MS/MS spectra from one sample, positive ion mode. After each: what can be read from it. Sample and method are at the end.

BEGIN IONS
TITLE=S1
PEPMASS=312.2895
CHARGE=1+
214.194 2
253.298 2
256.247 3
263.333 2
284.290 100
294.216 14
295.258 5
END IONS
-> Ion formula C19H38NO2+; adduct and structure open. This scan alone may not settle the call. Some main peaks are unassigned, so the spectrum may be mixed. Retention 1104 s.

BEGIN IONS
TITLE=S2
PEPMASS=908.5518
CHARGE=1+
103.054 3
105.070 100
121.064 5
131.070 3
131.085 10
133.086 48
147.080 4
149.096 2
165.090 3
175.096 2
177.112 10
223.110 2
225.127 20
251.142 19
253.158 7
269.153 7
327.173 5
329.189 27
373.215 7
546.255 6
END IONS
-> Fragments with one fitting formula: 131.085 C10H11+, 105.070 C8H9+. Retention 1108 s.

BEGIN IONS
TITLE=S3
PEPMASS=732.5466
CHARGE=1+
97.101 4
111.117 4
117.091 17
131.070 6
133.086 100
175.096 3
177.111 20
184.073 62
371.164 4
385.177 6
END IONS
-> Tentative formulas, best first: C40H79NO8P+ (score 0.20, explains 100%). Retention 1111 s.

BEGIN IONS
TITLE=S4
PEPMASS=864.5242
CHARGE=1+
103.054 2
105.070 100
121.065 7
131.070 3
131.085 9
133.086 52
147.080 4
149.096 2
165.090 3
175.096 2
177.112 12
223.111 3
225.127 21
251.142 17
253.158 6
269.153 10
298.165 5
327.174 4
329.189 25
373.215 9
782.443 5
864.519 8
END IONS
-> Fragments with one fitting formula: 131.085 C10H11+, 105.070 C8H9+. Retention 1122 s.

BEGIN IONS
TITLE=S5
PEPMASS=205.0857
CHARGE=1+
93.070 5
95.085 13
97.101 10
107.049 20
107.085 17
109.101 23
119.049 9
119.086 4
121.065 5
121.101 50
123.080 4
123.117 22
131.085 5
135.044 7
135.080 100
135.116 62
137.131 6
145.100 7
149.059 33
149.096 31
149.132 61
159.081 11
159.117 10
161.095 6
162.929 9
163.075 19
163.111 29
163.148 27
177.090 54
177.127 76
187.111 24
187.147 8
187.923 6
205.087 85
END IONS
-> Ion formula C12H13O3+; adduct and structure open. Retention 1131 s.

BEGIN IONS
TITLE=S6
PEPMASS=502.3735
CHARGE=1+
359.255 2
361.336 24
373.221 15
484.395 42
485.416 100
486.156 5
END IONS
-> Ion formula C27H52NO7+; adduct and structure open. This scan alone may not settle the call. Some main peaks are unassigned, so the spectrum may be mixed. Retention 1137 s.

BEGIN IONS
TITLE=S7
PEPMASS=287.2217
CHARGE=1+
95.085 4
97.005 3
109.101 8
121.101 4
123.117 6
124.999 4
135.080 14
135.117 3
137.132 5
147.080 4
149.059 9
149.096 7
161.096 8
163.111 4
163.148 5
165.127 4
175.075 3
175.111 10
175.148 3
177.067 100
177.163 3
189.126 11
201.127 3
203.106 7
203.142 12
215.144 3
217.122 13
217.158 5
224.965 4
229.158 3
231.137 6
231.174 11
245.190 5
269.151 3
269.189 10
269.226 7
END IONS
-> Fragments with one fitting formula: 137.132 C10H17+, 123.117 C9H15+, 109.101 C8H13+. Retention 1151 s.

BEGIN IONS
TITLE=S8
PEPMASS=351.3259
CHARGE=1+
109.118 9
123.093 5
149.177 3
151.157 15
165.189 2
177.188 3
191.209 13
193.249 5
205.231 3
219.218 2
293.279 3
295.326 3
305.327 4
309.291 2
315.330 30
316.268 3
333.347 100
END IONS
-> Ion formula probably C23H43O2+. This scan alone may not settle the call. Some main peaks are unassigned, so the spectrum may be mixed. Retention 1155 s.

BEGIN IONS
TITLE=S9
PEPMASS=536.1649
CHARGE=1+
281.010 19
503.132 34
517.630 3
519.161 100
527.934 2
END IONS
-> Reads as siloxane background ion. This scan alone may not settle the call. Confidence 0.93. Retention 1156 s.

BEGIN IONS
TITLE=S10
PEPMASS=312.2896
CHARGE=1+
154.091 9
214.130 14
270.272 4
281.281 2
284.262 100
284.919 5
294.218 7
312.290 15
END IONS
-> Ion formula probably C19H38NO2+. Some main peaks are unassigned, so the spectrum may be mixed. Retention 1161 s.

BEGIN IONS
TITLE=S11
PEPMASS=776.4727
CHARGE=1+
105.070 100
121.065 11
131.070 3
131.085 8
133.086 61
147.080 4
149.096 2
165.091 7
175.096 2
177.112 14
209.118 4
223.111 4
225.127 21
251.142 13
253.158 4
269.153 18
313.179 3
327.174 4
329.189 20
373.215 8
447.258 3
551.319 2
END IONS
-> Fragments with one fitting formula: 131.085 C10H11+, 105.070 C8H9+. Retention 1161 s.

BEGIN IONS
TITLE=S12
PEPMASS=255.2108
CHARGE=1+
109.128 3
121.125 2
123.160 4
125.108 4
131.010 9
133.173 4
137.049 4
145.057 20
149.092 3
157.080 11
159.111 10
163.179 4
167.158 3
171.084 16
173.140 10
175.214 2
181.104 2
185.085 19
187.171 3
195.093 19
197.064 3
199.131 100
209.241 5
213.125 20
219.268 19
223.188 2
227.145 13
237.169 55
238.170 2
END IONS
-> Ion formula probably C19H27+. This scan alone may not settle the call. Some main peaks are unassigned, so the spectrum may be mixed. Retention 1173 s.

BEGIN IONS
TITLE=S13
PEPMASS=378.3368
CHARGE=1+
88.113 100 C5H14N+
97.090 3
115.088 3
123.061 4
139.135 3
149.105 5
157.138 2
165.215 2
179.228 3
192.208 2
193.178 4
199.199 3
208.206 2
222.258 3
227.207 2
234.226 3
236.949 3
251.289 6
262.281 7
273.267 3
291.312 4
292.229 7 C18H30NO2+ (loss of C6H14)
293.163 5
294.343 3
318.250 11
319.321 4
320.269 5
322.334 6
333.683 5
342.305 4
343.229 8
347.391 2
350.386 4
360.299 92
361.326 25
363.349 6
END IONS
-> Ion formula probably C24H44NO2+. Confidence 0.59. Retention 1178 s.

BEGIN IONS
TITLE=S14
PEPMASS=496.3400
184.052 100
184.803 2
227.156 10
441.283 10
478.367 100
479.315 8 C24H48O7P+ (loss of NH3)
END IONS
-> Ion formula probably C24H51NO7P+. This scan alone may not settle the call. Confidence 0.88. Retention 1179 s.

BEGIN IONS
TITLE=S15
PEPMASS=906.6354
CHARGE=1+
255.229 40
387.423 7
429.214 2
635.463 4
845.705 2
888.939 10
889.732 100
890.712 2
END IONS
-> Ion formula probably C44H92NO17+. This scan alone may not settle the call. Some main peaks are unassigned, so the spectrum may be mixed. Retention 1182 s.

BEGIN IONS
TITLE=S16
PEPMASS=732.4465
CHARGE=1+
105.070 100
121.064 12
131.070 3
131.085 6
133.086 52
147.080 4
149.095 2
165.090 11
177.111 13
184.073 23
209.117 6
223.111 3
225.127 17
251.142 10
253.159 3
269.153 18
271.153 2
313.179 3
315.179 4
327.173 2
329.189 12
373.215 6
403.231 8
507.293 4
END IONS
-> Fragments with one fitting formula: 131.085 C10H11+, 105.070 C8H9+. Retention 1185 s.

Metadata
Source: Homo sapiens
Mass spectrometer: LTQ Orbitrap Velos
Material: primary lung fibroblasts
Method: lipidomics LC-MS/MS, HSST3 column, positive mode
Treatment: icMERS-CoV infection
Time: 36 h
Data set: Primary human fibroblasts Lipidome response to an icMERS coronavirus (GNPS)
